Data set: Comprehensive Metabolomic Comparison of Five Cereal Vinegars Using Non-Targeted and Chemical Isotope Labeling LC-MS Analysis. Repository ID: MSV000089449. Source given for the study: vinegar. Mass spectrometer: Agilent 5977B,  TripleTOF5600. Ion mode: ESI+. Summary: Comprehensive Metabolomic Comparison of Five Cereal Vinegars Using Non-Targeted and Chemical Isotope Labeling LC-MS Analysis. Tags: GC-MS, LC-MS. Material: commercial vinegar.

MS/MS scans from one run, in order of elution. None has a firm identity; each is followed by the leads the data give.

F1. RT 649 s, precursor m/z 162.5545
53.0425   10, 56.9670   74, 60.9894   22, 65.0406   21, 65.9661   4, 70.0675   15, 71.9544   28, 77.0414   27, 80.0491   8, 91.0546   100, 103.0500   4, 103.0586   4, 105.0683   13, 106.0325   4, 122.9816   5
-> Unknown.

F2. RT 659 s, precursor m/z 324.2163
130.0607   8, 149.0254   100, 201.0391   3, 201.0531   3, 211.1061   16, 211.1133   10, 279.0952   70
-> Ion C18H30NO4+, likely [M+NH4]+ of C18H26O4; structure open.

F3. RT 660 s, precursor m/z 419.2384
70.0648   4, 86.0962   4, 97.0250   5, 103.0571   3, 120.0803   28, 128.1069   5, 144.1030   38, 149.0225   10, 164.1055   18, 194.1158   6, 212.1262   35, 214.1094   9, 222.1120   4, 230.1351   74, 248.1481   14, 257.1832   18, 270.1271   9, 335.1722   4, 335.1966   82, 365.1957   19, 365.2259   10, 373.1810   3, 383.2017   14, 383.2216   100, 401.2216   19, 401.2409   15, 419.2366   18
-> Ion formula probably C19H35N2O8+. This scan alone may not settle the call.

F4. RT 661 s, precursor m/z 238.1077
77.0410   13, 79.0560   3, 91.0556   7, 93.0708   6 (C7H9+), 103.0558   34, 120.0812   100 (C8H10N+), 166.0837   4, 192.1029   8 (C11H14NO2+)
-> The ion is C12H16NO4+. Class: Carboxylic acids and derivatives. This scan alone may not settle the call.

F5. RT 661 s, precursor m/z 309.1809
55.0580   5, 72.0840   24, 91.0567   51, 107.0507   9, 119.0472   25, 136.0761   100 (C8H10NO+), 146.1180   18 (C7H16NO2+), 188.0685   4, 236.1122   8
-> Ion C16H25N2O4+, likely [M+H]+ of C16H24N2O4; structure open. This scan alone may not settle the call.

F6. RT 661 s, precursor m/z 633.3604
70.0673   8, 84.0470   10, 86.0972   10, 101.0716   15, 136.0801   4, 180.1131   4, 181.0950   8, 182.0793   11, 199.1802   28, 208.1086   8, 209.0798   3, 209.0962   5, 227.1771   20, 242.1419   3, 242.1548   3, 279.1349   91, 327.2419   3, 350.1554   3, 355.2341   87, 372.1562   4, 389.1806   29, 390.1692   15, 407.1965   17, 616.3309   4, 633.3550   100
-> By mass alone: 101.0716 C4H9N2O+, 86.0972 C5H12N+.

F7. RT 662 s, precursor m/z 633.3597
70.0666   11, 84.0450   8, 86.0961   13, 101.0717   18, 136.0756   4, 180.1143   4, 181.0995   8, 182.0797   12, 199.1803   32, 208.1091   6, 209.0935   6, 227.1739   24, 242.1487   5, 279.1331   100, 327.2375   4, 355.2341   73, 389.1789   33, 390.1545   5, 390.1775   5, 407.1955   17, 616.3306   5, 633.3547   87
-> By mass alone: 101.0717 C4H9N2O+, 86.0961 C5H12N+, 84.0450 C4H6NO+.

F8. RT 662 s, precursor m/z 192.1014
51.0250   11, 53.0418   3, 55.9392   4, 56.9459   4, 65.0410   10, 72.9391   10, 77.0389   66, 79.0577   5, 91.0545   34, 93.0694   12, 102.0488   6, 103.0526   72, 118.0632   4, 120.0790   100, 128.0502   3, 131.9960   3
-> The ion is C11H14NO2+. This scan alone may not settle the call. Some main peaks are unassigned, so the spectrum may be mixed.

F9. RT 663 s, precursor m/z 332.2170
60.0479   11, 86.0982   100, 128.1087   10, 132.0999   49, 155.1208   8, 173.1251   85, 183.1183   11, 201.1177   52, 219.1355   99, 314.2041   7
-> Ion formula probably C15H30N3O5+. The call may need more than this one scan. Some main peaks are unassigned, so the spectrum may be mixed.

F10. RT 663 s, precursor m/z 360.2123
74.0270   4, 86.0962   44 (C5H12N+), 120.0860   4, 132.1022   5 (C6H14NO2+), 133.0634   3, 155.1142   11, 183.1114   9, 184.0962   6 (C9H14NO3+), 201.1240   100 (C9H17N2O3+), 224.0053   8, 229.1245   12, 342.2587   7
-> [M+H]+ of C16H29N3O6; a weak lead is Asp-Ile-Ile, CCC(C)C(NC(=O)C(NC(=O)C(N)CC(=O)O)C(C)CC)C(=O)O or something close to it.

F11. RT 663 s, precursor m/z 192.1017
51.0263   11, 65.0403   6, 72.9341   5, 77.0397   86 (C6H5+), 80.0498   4, 91.0551   35 (C7H7+), 93.0681   19, 102.0465   6, 103.0543   99 (C8H7+), 117.0532   4, 120.0786   100, 128.0542   11, 129.0704   3
-> The ion is C11H14NO2+.

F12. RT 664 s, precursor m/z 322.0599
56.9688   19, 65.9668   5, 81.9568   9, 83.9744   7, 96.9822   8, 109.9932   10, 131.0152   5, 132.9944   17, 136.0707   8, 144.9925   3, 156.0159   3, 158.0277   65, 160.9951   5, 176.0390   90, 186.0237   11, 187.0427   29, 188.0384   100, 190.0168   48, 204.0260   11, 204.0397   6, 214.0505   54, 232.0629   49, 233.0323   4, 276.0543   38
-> Mass differences fit CH2O2 to 276.0543, C5H8O4 to 190.0168.

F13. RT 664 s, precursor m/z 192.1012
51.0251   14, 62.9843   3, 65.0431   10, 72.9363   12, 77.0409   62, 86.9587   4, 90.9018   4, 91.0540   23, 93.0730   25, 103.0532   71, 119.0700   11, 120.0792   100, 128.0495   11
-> The ion is C11H14NO2+. This scan alone may not settle the call. Some main peaks are unassigned, so the spectrum may be mixed.

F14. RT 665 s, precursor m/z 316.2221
70.0690   5, 86.0976   100 (C5H12N+), 132.1009   27, 157.1371   42, 185.1268   36, 203.1396   27 (C9H19N2O3+)
-> Ion C15H30N3O4+, likely [M+H]+ of C15H29N3O4; structure open. This scan alone may not settle the call.
Possible structures for C15H29N3O4 [M+H]+ (probability): Ala-Ile-Ile, CCC(C)C(NC(=O)C(NC(=O)C(C)N)C(C)CC)C(=O)O: 0.06; Ala-Ile-Leu, CCC(C)C(NC(=O)C(C)N)C(=O)NC(CC(C)C)C(=O)O: 0.05; Ala-Leu-Ile, CCC(C)C(NC(=O)C(CC(C)C)NC(=O)C(C)N)C(=O)O: 0.04; Ala-Leu-Leu, CC(C)CC(NC(=O)C(CC(C)C)NC(=O)C(C)N)C(=O)O: 0.03; other: 0.82

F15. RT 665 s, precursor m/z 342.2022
55.0571   5, 70.0671   39, 72.0831   50, 84.0461   41, 86.0981   67, 132.1019   43 (C6H14NO2+), 138.0924   16 (C8H12NO+), 155.1158   8, 183.1128   94 (C9H15N2O2+), 183.1476   11, 210.0517   4, 211.1038   9, 211.1443   8 (C11H19N2O2+), 229.1544   100 (C11H21N2O3+), 231.1600   4, 342.2061   3 (precursor)
-> Ion formula probably C16H28N3O5+. Another ion of the same compound would help confirm this.

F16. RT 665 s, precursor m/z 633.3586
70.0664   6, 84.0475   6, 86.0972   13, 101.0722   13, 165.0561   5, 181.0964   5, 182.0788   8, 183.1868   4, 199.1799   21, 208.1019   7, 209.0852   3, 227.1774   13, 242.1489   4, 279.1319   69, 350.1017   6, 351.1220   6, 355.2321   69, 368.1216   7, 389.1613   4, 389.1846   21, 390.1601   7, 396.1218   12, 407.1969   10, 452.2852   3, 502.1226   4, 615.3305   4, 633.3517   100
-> By mass alone: 101.0722 C4H9N2O+, 86.0972 C5H12N+, 70.0664 C4H8N+. Possible markers: 86.0972 (leucine or isoleucine immonium).
